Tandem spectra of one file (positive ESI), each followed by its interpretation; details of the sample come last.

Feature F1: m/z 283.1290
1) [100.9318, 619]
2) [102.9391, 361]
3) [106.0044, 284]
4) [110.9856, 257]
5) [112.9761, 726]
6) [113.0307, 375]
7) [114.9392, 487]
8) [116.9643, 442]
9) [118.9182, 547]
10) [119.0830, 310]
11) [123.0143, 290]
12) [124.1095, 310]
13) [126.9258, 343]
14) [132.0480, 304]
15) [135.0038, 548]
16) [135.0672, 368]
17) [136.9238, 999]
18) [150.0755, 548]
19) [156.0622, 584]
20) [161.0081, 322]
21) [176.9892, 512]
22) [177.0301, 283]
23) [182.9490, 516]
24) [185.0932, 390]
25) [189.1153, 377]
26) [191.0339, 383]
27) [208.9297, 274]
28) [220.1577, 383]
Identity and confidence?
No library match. Formula: undetermined. Retention time: 2.3 min.

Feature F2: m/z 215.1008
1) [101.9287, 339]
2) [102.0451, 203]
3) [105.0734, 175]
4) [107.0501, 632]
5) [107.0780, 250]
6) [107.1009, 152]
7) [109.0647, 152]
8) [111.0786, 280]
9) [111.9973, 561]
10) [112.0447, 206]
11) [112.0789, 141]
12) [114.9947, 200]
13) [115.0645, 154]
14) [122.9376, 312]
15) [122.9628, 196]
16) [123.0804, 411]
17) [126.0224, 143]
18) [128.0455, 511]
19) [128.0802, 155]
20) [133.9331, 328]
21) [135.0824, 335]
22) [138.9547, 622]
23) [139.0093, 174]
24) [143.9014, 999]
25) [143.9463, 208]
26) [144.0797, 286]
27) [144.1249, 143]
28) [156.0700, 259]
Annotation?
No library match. Formula: undetermined. Small ions: 109.0647 C7H9O+. Retention time: 2.5 min.

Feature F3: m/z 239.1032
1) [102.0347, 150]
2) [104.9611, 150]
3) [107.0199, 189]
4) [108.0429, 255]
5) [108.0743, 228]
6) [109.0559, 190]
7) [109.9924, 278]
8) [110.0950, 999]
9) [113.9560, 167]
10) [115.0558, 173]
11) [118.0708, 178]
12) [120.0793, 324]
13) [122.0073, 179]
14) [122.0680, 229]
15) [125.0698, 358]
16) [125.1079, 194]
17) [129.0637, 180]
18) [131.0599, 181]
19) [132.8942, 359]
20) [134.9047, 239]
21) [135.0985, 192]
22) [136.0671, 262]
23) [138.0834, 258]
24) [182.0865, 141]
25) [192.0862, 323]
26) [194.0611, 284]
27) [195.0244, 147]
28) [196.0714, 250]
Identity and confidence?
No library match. Formula: undetermined. Small ions: 131.0599 C8H7N2+, 125.1079 C7H13N2+. Retention time: 2.6 min.

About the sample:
Listed for the study as a whole: rat, mouse
Instrument: 6530 QTOF/MS
Preparation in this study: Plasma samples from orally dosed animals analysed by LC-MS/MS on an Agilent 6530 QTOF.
Sample metadata: material: plasma
Data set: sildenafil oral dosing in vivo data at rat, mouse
